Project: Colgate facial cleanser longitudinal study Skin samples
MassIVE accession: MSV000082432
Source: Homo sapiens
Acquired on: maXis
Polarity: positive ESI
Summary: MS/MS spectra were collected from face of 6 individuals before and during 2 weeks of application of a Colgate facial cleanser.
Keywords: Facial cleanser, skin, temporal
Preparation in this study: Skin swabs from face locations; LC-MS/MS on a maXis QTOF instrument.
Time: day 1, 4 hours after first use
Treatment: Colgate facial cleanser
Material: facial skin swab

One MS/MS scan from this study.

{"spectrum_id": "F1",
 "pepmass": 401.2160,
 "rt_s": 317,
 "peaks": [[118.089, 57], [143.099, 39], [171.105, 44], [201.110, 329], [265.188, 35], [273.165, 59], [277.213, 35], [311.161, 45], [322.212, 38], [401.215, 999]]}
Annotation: Best ion formula, uncertain: C20H33O8+. This scan alone may not settle the call.
